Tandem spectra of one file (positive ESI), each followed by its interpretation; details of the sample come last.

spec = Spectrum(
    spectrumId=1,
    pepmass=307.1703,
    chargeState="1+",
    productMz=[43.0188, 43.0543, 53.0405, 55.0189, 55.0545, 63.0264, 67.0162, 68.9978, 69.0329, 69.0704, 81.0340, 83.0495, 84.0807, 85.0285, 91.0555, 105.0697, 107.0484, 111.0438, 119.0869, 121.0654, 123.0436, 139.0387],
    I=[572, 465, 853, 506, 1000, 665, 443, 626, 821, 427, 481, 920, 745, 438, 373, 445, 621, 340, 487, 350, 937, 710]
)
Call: By mass alone: 105.0697 C8H9+, 85.0285 C4H5O2+, 84.0807 C5H10N+, 83.0495 C5H7O+, 81.0340 C5H5O+, 69.0704 C5H9+, 55.0545 C4H7+, 43.0543 C3H7+. Tentative formulas, best first: C13H27N2O4S+, score 0.31. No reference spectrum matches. Retention time: 2.3 min.

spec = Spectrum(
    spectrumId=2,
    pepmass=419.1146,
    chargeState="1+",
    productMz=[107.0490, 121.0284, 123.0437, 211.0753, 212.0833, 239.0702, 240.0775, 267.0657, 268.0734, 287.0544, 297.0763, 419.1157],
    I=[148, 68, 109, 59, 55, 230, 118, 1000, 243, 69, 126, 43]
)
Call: No confident formula. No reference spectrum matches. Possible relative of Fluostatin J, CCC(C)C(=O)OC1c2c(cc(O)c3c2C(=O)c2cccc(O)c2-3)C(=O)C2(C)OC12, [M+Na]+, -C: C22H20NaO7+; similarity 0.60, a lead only. Retention time: 3.1 min.

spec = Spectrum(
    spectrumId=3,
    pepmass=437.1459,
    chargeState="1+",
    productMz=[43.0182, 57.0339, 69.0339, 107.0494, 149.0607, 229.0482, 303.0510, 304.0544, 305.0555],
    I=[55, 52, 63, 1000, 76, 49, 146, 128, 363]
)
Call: Assigned ions: 303.0510 C15H11O7+, 107.0494 C7H7O+. Tentatively Phloridzin, O=C(CCc1ccc(O)cc1)c1c(O)cc(O)cc1OC1OC(CO)C(O)C(O)C1O or a related isomer (C21H24O10, [M+H]+). Class: Flavonoids. Retention time: 3.1 min.
Chance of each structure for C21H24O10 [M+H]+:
Phloridzin, O=C(CCc1ccc(O)cc1)c1c(O)cc(O)cc1OC1OC(CO)C(O)C(O)C1O, p=0.19
O=C(CCc1ccc(O)cc1)c1c(O)cc(O)cc1OC1OC(O)C(O)C(CO)C1O, p=0.05
Nothofagin, O=C(CCc1ccc(O)cc1)c1c(O)cc(O)c(C2OC(CO)C(O)C(O)C2O)c1O, p=0.04
O=C(CCc1ccc(OC2OC(CO)C(O)C(O)C2O)cc1)c1c(O)cc(O)cc1O, p=0.04
something else, p=0.68

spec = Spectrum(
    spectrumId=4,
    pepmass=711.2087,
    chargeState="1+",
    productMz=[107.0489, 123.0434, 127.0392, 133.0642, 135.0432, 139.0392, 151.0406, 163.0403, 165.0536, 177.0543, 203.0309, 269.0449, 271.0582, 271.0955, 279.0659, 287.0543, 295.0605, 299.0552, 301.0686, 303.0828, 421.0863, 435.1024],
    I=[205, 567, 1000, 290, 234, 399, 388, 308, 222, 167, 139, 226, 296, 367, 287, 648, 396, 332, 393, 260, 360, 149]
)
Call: By mass alone: 139.0392 C7H7O3+, 127.0392 C6H7O3+. No confident formula. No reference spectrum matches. Retention time: 3.6 min.

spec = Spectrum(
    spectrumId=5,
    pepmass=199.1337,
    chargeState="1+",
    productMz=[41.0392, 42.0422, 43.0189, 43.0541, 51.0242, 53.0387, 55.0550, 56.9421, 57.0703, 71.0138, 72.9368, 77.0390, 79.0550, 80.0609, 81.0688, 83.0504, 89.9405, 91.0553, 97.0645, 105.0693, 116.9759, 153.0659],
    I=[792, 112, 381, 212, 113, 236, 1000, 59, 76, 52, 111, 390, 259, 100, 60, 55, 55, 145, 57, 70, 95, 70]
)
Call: Peaks explained: 77.0390 C6H5+, 55.0550 C4H7+, 41.0392 C3H5+. C11H19O3+; most likely C11H18O3 as [M+H]+. No structure assigned. Retention time: 4.5 min.

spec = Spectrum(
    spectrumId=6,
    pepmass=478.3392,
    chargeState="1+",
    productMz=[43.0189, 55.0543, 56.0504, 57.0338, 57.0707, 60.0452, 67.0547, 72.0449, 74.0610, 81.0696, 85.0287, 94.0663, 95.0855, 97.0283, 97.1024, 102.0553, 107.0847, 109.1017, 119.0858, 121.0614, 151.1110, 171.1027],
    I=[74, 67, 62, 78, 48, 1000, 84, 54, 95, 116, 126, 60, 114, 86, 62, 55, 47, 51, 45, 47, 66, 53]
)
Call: A weak lead: HexCer 18:0;O2, C24H47NO8, [M+H]+. A better scan would help confirm this. Retention time: 4.7 min.

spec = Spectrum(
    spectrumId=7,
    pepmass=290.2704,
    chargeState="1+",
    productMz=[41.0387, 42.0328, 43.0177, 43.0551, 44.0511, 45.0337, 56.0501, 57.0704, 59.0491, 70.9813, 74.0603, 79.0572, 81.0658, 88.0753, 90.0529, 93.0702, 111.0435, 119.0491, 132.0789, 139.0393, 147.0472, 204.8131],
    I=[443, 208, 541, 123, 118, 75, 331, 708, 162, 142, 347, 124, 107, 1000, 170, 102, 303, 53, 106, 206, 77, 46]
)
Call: Main product ions: 88.0753 C4H10NO+, 57.0704 C4H9+. C16H36NO3+; most likely C16H35NO3 as [M+H]+. No structure assigned. Retention time: 4.7 min.

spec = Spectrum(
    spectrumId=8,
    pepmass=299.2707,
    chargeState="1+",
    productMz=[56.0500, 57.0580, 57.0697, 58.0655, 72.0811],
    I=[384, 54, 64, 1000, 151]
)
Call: Fragment formulas: 72.0811 C4H10N+, 58.0655 C3H8N+, 56.0500 C3H6N+. Best ion formula, uncertain: C17H35N2O2+. Retention time: 4.7 min.

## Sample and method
This injection: run type: pooled QC; method: positive ESI, C18, iterative data-dependent MS/MS, collision energy 40 eV
Title: Apple Fruit Methanolic Extraction of Metabolites - Data Dependent LC-MSMS
Keywords: apple, methanol, fruit, food, metabolomics
